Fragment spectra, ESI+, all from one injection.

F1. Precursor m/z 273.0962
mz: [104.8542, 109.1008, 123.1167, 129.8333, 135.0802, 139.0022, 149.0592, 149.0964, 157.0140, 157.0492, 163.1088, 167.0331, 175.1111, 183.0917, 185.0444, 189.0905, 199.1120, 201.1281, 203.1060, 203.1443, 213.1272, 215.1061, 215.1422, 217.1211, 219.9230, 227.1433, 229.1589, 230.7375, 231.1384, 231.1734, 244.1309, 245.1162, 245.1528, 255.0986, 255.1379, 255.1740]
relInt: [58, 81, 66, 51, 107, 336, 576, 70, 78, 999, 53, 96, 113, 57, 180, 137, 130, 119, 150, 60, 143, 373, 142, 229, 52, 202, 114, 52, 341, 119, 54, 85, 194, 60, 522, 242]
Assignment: Low-mass fragments fit 157.0492 C7H9O4+, 135.0802 C9H11O+, 109.1008 C8H13+. Retention time: 441 s.

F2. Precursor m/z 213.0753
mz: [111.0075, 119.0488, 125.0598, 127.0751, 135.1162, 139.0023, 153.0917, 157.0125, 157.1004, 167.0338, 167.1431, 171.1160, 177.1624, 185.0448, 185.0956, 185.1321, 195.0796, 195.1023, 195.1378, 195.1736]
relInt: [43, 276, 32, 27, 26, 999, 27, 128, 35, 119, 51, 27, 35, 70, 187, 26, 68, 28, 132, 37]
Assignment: Neutral losses: C2H6O to 167.0338, C4H8 to 157.0125. Ranked ion formulas (unconfirmed): C10H13O5+ 0.57. Top candidate: [M+H]+ of C10H12O5. If C10H13O5+: fragments: 185.0448 C8H9O5+, 167.0338 C8H7O4+, 157.0125 C6H5O5+, 119.0488 C8H7O+, 111.0075 C5H3O3+. Retention time: 445 s.

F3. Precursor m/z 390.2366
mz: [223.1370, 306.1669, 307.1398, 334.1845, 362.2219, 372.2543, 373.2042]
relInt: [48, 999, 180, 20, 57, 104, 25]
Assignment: The ion is C21H32N3O4+. A better scan would help confirm this. Some main peaks are unassigned, so the spectrum may be mixed. Retention time: 446 s.

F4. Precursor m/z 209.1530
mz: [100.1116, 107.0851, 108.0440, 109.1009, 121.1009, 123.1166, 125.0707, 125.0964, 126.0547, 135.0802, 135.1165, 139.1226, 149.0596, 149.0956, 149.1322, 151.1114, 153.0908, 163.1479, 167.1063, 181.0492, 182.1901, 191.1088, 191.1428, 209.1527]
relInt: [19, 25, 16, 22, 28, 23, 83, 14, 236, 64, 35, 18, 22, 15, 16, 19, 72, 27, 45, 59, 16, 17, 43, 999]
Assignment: Ion C13H21O2+, likely [M+H]+ of C13H20O2; structure open. Retention time: 446 s.

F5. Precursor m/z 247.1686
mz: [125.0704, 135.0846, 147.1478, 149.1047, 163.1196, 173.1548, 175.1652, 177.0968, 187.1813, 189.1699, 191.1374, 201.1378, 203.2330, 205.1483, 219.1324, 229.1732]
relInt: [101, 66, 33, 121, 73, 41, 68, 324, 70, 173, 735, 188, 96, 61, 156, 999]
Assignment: The ion is C16H23O2+. A better scan would help confirm this. Some main peaks are unassigned, so the spectrum may be mixed. Retention time: 451 s.

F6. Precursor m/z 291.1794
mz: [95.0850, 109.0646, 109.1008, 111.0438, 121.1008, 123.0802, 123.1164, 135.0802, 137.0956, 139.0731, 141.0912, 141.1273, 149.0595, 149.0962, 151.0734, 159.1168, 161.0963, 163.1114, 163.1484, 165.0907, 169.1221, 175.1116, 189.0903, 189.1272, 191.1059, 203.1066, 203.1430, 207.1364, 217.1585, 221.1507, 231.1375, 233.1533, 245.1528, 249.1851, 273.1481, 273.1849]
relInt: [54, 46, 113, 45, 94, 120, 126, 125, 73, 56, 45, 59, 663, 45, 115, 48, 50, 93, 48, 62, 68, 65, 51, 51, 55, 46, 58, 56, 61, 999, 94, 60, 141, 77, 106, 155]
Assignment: Low-mass fragments fit 169.1221 C10H17O2+, 141.1273 C9H17O+, 135.0802 C9H11O+, 123.1164 C9H15+, 123.0802 C8H11O+, 109.1008 C8H13+, 95.0850 C7H11+. Retention time: 452 s.

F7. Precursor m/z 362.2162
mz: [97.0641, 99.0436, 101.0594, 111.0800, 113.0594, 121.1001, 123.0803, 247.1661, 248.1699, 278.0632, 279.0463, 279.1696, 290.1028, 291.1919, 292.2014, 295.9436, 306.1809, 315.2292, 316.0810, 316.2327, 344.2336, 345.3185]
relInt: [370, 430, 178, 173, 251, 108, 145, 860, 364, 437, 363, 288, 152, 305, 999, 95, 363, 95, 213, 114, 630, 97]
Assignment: Best ion formula, uncertain: C17H32NO7+. The call may need more than this one scan. Retention time: 455 s.

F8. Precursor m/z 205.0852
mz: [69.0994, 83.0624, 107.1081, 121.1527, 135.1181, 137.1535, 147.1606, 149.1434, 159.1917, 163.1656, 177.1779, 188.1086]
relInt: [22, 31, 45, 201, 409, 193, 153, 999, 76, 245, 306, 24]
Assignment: Best ion formula, uncertain: C12H13O3+. A better scan would help confirm this. Some main peaks are unassigned, so the spectrum may be mixed. Retention time: 464 s.

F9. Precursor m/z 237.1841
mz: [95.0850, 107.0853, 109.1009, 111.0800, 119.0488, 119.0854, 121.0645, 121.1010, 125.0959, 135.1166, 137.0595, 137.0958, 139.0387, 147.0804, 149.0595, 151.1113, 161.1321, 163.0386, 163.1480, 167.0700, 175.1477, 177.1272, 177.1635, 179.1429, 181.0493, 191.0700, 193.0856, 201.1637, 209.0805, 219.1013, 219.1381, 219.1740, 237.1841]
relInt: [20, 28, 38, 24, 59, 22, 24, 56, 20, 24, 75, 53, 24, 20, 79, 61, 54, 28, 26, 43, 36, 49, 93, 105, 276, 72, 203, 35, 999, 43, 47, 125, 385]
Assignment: Ion C15H25O2+, likely [M+H]+ of C15H24O2; structure open. Some main peaks are unassigned, so the spectrum may be mixed. Retention time: 468 s.

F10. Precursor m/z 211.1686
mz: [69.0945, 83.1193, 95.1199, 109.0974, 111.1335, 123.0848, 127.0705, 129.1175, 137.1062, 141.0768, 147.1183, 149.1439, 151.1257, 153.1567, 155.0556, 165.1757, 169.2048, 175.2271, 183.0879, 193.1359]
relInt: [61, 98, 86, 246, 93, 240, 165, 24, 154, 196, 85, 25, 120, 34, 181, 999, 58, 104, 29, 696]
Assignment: The ion is C13H23O2+. A better scan would help confirm this. Some main peaks are unassigned, so the spectrum may be mixed. Retention time: 481 s.

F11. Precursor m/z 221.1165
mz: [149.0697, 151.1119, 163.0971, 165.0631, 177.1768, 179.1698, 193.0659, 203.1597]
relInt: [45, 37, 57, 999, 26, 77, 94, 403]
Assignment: The ion is C13H17O3+. A better scan would help confirm this. Some main peaks are unassigned, so the spectrum may be mixed. Retention time: 490 s.

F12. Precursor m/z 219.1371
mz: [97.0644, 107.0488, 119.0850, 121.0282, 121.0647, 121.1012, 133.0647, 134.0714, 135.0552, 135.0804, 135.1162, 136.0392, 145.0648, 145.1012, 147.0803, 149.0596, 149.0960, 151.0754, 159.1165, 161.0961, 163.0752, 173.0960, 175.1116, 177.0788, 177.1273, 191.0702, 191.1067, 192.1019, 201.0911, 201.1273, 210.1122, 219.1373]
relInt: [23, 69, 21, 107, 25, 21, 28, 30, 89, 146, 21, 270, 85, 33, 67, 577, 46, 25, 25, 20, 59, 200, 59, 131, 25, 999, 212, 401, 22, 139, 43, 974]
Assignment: Ion C14H19O2+, likely [M+H]+ of C14H18O2; structure open. Retention time: 491 s.

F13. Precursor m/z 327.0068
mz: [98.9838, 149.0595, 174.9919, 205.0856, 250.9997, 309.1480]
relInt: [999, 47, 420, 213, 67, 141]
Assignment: Best ion formula, uncertain: C9H19Cl3O4P+. Confidence 0.88. Retention time: 495 s.
Ranked candidates for C9H18Cl3O4P [M+H]+: 30% Tris(1-chloro-2-propyl)phosphate, CC(CCl)OP(=O)(OC(C)CCl)OC(C)CCl; 4% Tris(2-chloropropyl) phosphate, CC(Cl)COP(=O)(OCC(C)Cl)OCC(C)Cl; 66% other

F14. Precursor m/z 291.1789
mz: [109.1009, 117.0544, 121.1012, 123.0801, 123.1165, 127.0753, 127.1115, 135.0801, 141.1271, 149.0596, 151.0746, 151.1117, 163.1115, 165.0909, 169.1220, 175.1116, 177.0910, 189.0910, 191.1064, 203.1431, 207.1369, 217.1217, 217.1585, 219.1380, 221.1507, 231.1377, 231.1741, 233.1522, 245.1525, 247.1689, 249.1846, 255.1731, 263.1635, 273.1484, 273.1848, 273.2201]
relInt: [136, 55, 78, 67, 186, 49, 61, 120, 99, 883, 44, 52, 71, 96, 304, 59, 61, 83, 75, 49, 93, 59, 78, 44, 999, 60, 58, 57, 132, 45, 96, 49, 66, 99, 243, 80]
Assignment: Low-mass fragments fit 169.1220 C10H17O2+, 163.1115 C11H15O+, 151.1117 C10H15O+, 141.1271 C9H17O+, 135.0801 C9H11O+, 127.1115 C8H15O+, 123.1165 C9H15+, 123.0801 C8H11O+, 121.1012 C9H13+, 117.0544 C5H9O3+, 109.1009 C8H13+. Retention time: 514 s.

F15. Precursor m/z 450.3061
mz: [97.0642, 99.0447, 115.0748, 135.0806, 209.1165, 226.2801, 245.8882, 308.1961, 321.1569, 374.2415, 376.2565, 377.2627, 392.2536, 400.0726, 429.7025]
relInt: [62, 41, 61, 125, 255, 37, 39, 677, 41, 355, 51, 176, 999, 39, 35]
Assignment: Low-mass fragments fit 135.0806 C9H11O+, 115.0748 C6H11O2+, 97.0642 C6H9O+. Retention time: 516 s.

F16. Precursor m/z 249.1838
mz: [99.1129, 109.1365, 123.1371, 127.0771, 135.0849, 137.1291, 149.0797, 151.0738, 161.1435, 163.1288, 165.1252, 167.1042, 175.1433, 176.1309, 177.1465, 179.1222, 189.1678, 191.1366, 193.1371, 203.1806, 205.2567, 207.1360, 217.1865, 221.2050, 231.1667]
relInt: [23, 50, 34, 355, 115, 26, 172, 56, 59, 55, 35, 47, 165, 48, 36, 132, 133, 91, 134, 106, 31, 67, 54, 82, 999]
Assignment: Best ion formula, uncertain: C16H25O2+. A better scan would help confirm this. Some main peaks are unassigned, so the spectrum may be mixed. Retention time: 517 s.

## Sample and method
Organism: Homo sapiens
Instrument: LTQ Orbitrap Velos
Material: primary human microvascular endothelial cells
Time: 0 h
Extract: MPLEx chloroform phase (lipids)
Treatment: icMERS-CoV infection
Method: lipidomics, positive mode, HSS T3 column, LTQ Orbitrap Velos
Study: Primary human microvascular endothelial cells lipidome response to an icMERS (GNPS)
Keywords: omics, lipidomics, MERS-CoV
